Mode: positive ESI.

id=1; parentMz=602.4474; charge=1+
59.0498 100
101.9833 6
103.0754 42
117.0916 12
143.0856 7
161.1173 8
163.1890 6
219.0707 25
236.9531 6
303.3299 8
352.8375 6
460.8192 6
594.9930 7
C29H64NO11+; most likely C29H60O11 as [M+NH4]+. No structure assigned. Likely class: Organooxygen compounds. Confidence 0.87. RT = 226 s.
Peaks: 161.1173 C8H17O3+ | 143.0856 C11H11+ | 117.0916 C6H13O2+ | 103.0754 C5H11O2+ | 59.0498 C3H7O+
Candidates for C29H60O11 [M+NH4]+, with the chance of each: CC(O)COC(C)COC(C)COC(C)COC(C)COC(C)COC(C)COC(C)COC(C)COCCO (in silico) 0.13 | CC(CO)OCC(C)OCC(C)OCC(C)OCC(C)OCC(C)OCC(C)OCC(C)OCC(C)OCCO (in silico) 0.09 | CCOCC(O)COC(C)COC(C)COC(C)COC(C)COC(C)COC(C)COC(C)COC(C)CO 0.04 | none of these 0.74

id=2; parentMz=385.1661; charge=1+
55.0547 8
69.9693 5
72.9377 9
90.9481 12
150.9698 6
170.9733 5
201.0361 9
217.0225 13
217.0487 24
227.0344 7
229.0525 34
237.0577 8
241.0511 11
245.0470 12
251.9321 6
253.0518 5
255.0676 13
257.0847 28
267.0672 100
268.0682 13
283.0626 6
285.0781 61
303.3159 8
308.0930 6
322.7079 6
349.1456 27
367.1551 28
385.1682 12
Probably not a sample metabolite as such: iron adduct ion, FeC18H33O5+. A better scan would help confirm this. Confidence 0.79. RT = 226 s

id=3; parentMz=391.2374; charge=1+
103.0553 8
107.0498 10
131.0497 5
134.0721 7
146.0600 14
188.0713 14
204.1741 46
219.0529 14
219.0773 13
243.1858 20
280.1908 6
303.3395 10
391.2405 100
Ion formula probably C25H31N2O2+. Another ion of the same compound would help confirm this. RT = 227 s

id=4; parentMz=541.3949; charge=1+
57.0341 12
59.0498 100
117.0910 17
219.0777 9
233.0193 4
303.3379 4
[M+H]+ of C27H56O10; best candidate, uncertain: PPG (9), CC(O)COC(C)COC(C)COC(C)COC(C)COC(C)COC(C)COC(C)COC(C)CO. Likely class: Organooxygen compounds. Confidence 0.69. RT = 232 s.
Peaks: 117.0910 C6H13O2+ | 59.0498 C3H7O+ | 57.0341 C3H5O+
Candidates for C27H56O10 [M+H]+, with the chance of each: PPG (9), CC(O)COC(C)COC(C)COC(C)COC(C)COC(C)COC(C)COC(C)COC(C)CO 0.69 | none of these 0.31

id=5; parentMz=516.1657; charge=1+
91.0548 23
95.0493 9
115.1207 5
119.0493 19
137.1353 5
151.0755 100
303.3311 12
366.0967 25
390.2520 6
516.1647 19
By mass alone: 95.0493 C6H7O+, 91.0548 C7H7+. Commonly read as 91.0548 (benzyl or tropylium), though other structures fit. No formula scored well. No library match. RT = 236 s

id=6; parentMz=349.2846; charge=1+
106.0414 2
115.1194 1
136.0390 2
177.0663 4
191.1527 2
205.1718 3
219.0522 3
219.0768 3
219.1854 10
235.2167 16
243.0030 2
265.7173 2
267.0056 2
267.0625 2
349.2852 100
Ion formula probably C21H37N2O2+. Another ion of the same compound would help confirm this. Confidence 0.50. RT = 242 s.
Peaks: 349.2852 C21H37N2O2+ (precursor) | 235.2167 C15H27N2+ | 219.1854 C14H23N2+ | 136.0390 C7H6NO2+ | 106.0414 C7H6O+•

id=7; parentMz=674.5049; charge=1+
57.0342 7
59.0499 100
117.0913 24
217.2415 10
Likely PPG (11), CC(O)COC(C)COC(C)COC(C)COC(C)COC(C)COC(C)COC(C)COC(C)COC(C)COC(C)CO (C33H68O12, [M+NH4]+). Likely class: Organooxygen compounds. Confidence 0.85. RT = 257 s.
Peaks: 117.0913 C6H13O2+ | 59.0499 C3H7O+ | 57.0342 C3H5O+
Candidates for C33H68O12 [M+NH4]+, with the chance of each: PPG (11), CC(O)COC(C)COC(C)COC(C)COC(C)COC(C)COC(C)COC(C)COC(C)COC(C)COC(C)CO 0.85 | none of these 0.15

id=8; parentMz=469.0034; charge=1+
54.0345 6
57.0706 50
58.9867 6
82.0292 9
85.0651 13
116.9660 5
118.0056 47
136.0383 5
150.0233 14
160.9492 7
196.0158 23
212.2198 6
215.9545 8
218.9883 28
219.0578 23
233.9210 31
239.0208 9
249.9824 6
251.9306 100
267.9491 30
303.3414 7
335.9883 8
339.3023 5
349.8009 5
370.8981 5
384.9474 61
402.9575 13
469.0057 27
By mass alone: 85.0651 C5H9O+, 82.0292 C4H4NO+. No formula scored well. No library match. RT = 266 s

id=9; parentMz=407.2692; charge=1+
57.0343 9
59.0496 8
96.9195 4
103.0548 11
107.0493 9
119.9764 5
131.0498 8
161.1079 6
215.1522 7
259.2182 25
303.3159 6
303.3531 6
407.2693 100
Ion formula probably C26H35N2O2+. Confidence 0.53. RT = 274 s.
Peaks: 407.2693 C26H35N2O2+ (precursor) | 259.2182 C17H27N2+ | 161.1079 C10H13N2+ | 131.0498 C9H7O+ | 107.0493 C7H7O+ | 103.0548 C8H7+ | 59.0496 C3H7O+ | 57.0343 C3H5O+

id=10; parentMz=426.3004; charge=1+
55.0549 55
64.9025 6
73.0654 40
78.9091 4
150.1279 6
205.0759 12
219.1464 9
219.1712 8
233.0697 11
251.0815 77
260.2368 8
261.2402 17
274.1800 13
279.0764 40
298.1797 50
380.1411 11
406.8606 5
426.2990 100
Ion formula probably C27H40NO3+. Another ion of the same compound would help confirm this. RT = 286 s

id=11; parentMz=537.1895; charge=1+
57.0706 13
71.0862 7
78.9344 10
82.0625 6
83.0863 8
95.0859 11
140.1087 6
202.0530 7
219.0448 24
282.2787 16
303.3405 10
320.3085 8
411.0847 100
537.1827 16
By mass alone: 95.0859 C7H11+, 71.0862 C5H11+. No formula scored well. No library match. RT = 298 s

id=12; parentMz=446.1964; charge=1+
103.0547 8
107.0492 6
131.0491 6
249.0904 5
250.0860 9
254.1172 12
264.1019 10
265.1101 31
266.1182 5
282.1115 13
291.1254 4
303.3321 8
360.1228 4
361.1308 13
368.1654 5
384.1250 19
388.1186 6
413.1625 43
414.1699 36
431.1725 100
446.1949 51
By mass alone: 131.0491 C9H7O+, 107.0492 C7H7O+, 103.0547 C8H7+. No formula scored well. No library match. RT = 301 s

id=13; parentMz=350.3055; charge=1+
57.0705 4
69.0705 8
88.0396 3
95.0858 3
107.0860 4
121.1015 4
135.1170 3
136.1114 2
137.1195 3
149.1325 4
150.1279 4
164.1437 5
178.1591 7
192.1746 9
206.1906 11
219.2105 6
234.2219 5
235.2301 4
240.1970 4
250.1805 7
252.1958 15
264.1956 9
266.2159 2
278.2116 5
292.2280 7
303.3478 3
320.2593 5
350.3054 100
C22H40NO2+; most likely C22H39NO2 as [M+H]+. No structure assigned. Confidence 0.83. RT = 308 s.
Peaks: 350.3054 C22H40NO2+ (precursor) | 320.2593 C20H34NO2+ loss of C2H6 | 292.2280 C18H30NO2+ loss of C4H10 | 278.2116 C17H28NO2+ loss of C5H12 | 264.1956 C16H26NO2+ loss of C6H14 | 252.1958 C15H26NO2+ loss of C7H14 | 250.1805 C15H24NO2+ | 240.1970 C14H26NO2+ | 234.2219 C16H28N+ | 219.2105 C16H27+ | 206.1906 C14H24N+ | 192.1746 C13H22N+ | 178.1591 C12H20N+ | 164.1437 C11H18N+ | 150.1279 C10H16N+ | 149.1325 C11H17+ | 135.1170 C10H15+ | 121.1015 C9H13+ | 107.0860 C8H11+ | 95.0858 C7H11+ | 88.0396 C3H6NO2+ | 69.0705 C5H9+ | 57.0705 C4H9+

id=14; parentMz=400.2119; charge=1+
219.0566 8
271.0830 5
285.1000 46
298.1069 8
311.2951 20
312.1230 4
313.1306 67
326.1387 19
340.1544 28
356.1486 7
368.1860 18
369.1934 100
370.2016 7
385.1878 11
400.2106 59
Ion formula probably C23H30NO5+. Confidence 0.56. RT = 309 s.
Peaks: 400.2106 C23H30NO5+ (precursor) | 370.2016 C22H28NO4+ loss of CH2O | 369.1934 C22H27NO4+• | 368.1860 C22H26NO4+ loss of CH4O | 340.1544 C20H22NO4+ loss of C3H8O | 326.1387 C19H20NO4+ loss of C4H10O | 312.1230 C18H18NO4+ loss of C5H12O | 285.1000 C16H15NO4+•

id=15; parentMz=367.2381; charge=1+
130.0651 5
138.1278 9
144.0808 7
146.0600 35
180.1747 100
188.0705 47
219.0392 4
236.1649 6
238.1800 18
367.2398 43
C23H31N2O2+; most likely C23H30N2O2 as [M+H]+. No structure assigned. Confidence 0.82. RT = 309 s.
Peaks: 367.2398 C23H31N2O2+ (precursor) | 238.1800 C14H24NO2+ | 236.1649 C14H22NO2+ | 188.0705 C11H10NO2+ | 180.1747 C12H22N+ | 146.0600 C9H8NO+ | 144.0808 C10H10N+ | 138.1278 C9H16N+ | 130.0651 C9H8N+

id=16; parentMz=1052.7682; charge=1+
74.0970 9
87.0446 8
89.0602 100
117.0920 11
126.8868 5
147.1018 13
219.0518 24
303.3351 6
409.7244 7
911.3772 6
By mass alone: 147.1018 C7H15O3+, 89.0602 C4H9O2+, 87.0446 C4H7O2+, 74.0970 C4H12N+. Commonly read as 89.0602 (polyethylene glycol unit), though other structures fit. No formula scored well. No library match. RT = 310 s

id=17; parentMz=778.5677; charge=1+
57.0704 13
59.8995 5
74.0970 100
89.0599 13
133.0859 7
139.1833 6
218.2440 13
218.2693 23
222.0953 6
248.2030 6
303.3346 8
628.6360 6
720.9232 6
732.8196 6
By mass alone: 133.0859 C6H13O3+, 89.0599 C4H9O2+, 74.0970 C4H12N+, 57.0704 C4H9+. No formula scored well. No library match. RT = 312 s

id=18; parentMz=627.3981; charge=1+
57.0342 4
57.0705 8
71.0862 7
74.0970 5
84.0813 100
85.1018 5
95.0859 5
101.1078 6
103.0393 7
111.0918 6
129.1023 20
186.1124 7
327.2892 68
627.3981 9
By mass alone: 129.1023 C6H13N2O+, 111.0918 C6H11N2+, 103.0393 C4H7O3+, 101.1078 C5H13N2+, 84.0813 C5H10N+, 71.0862 C5H11+. Commonly read as 84.0813 (lysine or pipecolate immonium), though other structures fit. No formula scored well. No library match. RT = 316 s

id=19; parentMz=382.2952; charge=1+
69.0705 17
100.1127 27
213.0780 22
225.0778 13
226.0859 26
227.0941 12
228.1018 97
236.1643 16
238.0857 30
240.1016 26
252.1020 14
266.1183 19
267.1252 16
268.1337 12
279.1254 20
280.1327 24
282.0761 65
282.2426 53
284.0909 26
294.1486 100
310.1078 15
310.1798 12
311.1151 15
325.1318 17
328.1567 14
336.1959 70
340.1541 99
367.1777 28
Ion formula probably C22H40NO4+. RT = 318 s

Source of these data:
Organism listed for the study: Staphylococcus
Mass spectrometer: Q Exactive HF
Preparation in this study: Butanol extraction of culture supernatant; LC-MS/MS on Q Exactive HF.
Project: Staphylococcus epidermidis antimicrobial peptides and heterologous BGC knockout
Tags: Antimicrobial Peptides, Non-targeted Metabolomics
